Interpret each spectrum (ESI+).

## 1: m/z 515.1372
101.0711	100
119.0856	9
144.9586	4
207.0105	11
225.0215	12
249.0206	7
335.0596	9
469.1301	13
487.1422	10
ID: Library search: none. No confident formula. Losses from the precursor: CH2O2 to 469.1301. Fragments with one fitting formula: 119.0856 C9H11+, 101.0711 C4H9N2O+. RT = 290 s

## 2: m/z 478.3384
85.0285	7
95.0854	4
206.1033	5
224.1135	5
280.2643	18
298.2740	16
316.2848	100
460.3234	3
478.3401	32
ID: A weak lead: HexCer 18:0;O2, C24H47NO8, [M+H]+. RT = 264 s.
Fragment ions: 85.0285 C4H5O2+; 206.1033 C8H16NO5+; 224.1135 C8H18NO6+; 280.2643 C18H34NO+; 298.2740 C18H36NO2+; 316.2848 C18H38NO3+; 478.3401 C24H48NO8+ (precursor)

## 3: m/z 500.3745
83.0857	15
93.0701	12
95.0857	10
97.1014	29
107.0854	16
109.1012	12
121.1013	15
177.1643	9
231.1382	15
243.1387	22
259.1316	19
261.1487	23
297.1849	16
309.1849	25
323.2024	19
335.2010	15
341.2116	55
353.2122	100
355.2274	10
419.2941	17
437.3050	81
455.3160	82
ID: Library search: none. No confident formula. Losses from the precursor: C2H7N to 455.3160. Fragments with one fitting formula: 121.1013 C9H13+, 109.1012 C8H13+, 107.0854 C8H11+, 97.1014 C7H13+, 95.0857 C7H11+, 93.0701 C7H9+, 83.0857 C6H11+. RT = 300 s

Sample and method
Organism: Cucumis melo
Instrument: Q Exactive
Study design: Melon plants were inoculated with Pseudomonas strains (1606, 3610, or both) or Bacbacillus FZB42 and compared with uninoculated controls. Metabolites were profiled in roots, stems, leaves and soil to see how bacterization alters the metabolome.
Material: root
Treatment: Bacillus FZB42
Dataset: bacterized plants
MassIVE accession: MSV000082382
